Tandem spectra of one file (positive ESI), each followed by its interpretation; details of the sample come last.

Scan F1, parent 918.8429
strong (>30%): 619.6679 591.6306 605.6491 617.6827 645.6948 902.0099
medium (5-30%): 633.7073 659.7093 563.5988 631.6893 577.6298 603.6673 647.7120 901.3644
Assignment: Ion formula probably C58H112NO6+. Observed at 73.1 min.

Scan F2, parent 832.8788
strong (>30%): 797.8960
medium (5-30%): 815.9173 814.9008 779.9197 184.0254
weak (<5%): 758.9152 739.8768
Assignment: Ion formula probably C56H114NO2+. A better scan would help confirm this. Some main peaks are unassigned, so the spectrum may be mixed. Observed at 73.2 min.

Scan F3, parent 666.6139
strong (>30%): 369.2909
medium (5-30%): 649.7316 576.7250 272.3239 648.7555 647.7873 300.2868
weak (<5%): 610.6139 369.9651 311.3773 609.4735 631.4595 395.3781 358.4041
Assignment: Composition C45H80NO2+; not identified further. A better scan would help confirm this. Observed at 73.2 min.

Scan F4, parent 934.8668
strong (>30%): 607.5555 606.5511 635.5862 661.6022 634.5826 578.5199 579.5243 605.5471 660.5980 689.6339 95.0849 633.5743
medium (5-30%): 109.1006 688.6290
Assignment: Ion formula probably C59H114NO6+. The selected precursor is its M+2 isotope peak. Observed at 73.4 min.

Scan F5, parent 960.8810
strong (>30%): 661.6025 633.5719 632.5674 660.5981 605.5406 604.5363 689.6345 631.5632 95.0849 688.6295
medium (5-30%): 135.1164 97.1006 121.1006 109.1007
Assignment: Composition C61H116NO6+; not identified further. The selected precursor is its M+2 isotope peak. Observed at 73.4 min.

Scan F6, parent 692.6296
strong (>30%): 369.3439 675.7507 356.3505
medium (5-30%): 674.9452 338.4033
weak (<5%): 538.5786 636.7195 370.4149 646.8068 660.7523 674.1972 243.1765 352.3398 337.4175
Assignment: Composition C47H82NO2+; not identified further. Some main peaks are unassigned, so the spectrum may be mixed. Observed at 73.4 min.

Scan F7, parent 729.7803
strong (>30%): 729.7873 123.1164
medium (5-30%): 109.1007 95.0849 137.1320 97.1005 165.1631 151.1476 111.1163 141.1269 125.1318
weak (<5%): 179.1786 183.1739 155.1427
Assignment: By mass alone: 165.1631 C12H21+, 151.1476 C11H19+, 137.1320 C10H17+, 123.1164 C9H15+, 111.1163 C8H15+, 109.1007 C8H13+, 97.1005 C7H13+, 95.0849 C7H11+. Formula candidates: C51H101O+ (97% of fragment height). If right, neutral C51H100O, [M+H]+. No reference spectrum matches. Observed at 73.5 min.

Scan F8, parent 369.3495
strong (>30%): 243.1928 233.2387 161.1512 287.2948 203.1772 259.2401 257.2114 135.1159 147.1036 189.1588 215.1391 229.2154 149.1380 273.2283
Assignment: Composition C27H45+; not identified further. A better scan would help confirm this. Some main peaks are unassigned, so the spectrum may be mixed. Observed at 73.5 min.

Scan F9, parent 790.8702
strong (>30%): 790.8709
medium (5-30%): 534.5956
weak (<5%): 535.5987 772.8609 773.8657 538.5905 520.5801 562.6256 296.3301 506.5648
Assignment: Losses from the precursor: H2O to 772.8609. Fragments: 772.8609 C54H110N+, 562.6256 C39H80N+, 538.5905 C36H76NO+, 534.5956 C37H76N+, 520.5801 C36H74N+, 296.3301 C20H42N+. Tentatively N,N-dioctadecyloctadecan-1-amine oxide, CCCCCCCCCCCCCCCCCC[N+]([O-])(CCCCCCCCCCCCCCCCCC)CCCCCCCCCCCCCCCCCC or a related isomer (C54H111NO, [M+H]+). Confidence 0.60. Observed at 73.5 min.
Chance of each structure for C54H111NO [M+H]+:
- N,N-dioctadecyloctadecan-1-amine oxide, CCCCCCCCCCCCCCCCCC[N+]([O-])(CCCCCCCCCCCCCCCCCC)CCCCCCCCCCCCCCCCCC: 60%
- not listed: 40%

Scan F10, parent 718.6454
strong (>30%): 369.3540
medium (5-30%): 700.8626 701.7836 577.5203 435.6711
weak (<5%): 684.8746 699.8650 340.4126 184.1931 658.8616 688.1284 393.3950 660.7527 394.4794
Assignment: Ion formula probably C49H84NO2+. Observed at 73.6 min.

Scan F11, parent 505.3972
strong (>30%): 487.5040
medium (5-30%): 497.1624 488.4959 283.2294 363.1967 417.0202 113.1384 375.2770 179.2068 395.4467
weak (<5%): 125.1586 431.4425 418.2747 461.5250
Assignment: Ion formula probably C30H53N2O4+. A better scan would help confirm this. Some main peaks are unassigned, so the spectrum may be mixed. Observed at 73.7 min.

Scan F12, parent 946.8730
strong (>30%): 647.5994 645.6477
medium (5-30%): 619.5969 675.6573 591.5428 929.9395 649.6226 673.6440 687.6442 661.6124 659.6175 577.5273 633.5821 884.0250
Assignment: Ion formula probably C60H116NO6+. Observed at 73.7 min.

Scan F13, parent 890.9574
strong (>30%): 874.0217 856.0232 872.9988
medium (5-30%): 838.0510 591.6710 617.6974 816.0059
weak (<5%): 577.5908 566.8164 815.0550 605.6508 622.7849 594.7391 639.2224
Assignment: Ion formula probably C60H124NO2+. A better scan would help confirm this. Some main peaks are unassigned, so the spectrum may be mixed. Observed at 73.8 min.

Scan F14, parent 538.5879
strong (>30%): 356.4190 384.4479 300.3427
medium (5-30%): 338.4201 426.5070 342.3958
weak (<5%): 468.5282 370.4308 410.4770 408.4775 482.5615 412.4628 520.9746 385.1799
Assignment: Composition C36H76NO+; not identified further. A better scan would help confirm this. Some main peaks are unassigned, so the spectrum may be mixed. Observed at 73.8 min.

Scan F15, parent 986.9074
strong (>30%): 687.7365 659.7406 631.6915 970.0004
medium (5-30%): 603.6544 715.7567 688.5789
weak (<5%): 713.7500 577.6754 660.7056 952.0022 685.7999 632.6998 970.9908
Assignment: Ion formula probably C63H120NO6+. Observed at 73.9 min.

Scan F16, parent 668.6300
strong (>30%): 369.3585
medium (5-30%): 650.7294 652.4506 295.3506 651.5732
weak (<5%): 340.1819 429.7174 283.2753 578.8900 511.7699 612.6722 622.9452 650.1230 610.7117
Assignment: Ion formula probably C45H82NO2+. Likely class: Steroids and steroid derivatives. Confidence 0.89. Observed at 73.9 min.

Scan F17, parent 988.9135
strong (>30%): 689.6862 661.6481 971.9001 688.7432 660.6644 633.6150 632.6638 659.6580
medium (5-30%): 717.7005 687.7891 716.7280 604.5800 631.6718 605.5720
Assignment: Ion formula probably C63H120NO6+. The selected precursor is its M+2 isotope peak. Observed at 74.0 min.

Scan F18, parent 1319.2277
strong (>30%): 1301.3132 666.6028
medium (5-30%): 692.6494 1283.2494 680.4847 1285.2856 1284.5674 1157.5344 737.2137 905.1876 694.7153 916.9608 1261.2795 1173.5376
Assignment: Ion formula probably C90H160NO4+. Another ion of the same compound would help confirm this. Some main peaks are unassigned, so the spectrum may be mixed. Observed at 74.0 min.

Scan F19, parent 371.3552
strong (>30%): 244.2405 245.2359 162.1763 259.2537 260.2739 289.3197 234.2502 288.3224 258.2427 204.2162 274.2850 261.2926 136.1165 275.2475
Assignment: Formula: undetermined. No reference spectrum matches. Observed at 74.0 min.

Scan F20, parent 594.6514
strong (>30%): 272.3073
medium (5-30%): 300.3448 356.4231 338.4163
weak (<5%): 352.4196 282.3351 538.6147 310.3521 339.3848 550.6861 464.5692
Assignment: Composition C40H84NO+; not identified further. A better scan would help confirm this. Some main peaks are unassigned, so the spectrum may be mixed. Observed at 74.1 min.

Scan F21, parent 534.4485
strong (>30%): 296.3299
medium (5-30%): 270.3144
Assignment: Ion formula probably C33H60NO4+. Confidence 0.87. Observed at 74.1 min.

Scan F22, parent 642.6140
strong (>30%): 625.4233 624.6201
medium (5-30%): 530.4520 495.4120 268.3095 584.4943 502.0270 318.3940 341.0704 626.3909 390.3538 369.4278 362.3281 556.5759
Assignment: Ion formula probably C43H80NO2+. A better scan would help confirm this. Observed at 74.2 min.

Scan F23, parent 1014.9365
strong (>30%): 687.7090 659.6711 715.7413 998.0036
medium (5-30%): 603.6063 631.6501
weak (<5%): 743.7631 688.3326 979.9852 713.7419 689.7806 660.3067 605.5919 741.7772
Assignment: Ion formula probably C65H124NO6+. Observed at 74.4 min.

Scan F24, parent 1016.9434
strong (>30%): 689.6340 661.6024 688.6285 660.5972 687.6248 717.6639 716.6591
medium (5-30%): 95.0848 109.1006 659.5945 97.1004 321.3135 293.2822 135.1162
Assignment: Ion formula probably C65H124NO6+. The selected precursor is its M+2 isotope peak. Observed at 74.4 min.

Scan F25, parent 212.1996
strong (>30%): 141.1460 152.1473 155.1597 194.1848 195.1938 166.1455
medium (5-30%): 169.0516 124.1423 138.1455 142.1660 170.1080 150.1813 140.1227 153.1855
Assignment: Ion formula probably C13H26NO+. Some main peaks are unassigned, so the spectrum may be mixed. Observed at 74.6 min.

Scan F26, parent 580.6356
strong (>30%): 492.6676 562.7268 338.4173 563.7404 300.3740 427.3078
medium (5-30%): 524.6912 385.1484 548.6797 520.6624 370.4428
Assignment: Composition C39H82NO+; not identified further. A better scan would help confirm this. Observed at 74.7 min.

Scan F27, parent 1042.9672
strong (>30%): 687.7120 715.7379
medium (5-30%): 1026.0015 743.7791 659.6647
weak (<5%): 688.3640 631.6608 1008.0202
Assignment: Ion formula probably C67H128NO6+. Observed at 74.9 min.

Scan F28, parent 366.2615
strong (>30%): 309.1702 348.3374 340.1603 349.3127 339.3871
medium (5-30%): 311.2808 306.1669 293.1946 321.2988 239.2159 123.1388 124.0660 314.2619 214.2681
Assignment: Ion formula probably C21H36NO4+. Observed at 75.0 min.

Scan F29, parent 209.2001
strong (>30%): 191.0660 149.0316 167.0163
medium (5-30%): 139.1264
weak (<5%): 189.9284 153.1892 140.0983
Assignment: Composition C13H25N2+; not identified further. A better scan would help confirm this. Some main peaks are unassigned, so the spectrum may be mixed. Observed at 75.1 min.

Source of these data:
Organism: Homo sapiens
Mass spectrometer: LTQ Orbitrap Velos
Study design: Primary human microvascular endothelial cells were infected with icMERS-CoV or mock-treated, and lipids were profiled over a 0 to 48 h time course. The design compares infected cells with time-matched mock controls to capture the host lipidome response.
Time: 12 h
Treatment: mock infection
Method: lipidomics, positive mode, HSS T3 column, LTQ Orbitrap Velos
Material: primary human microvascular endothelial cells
Extract: MPLEx chloroform phase (lipids)
Study: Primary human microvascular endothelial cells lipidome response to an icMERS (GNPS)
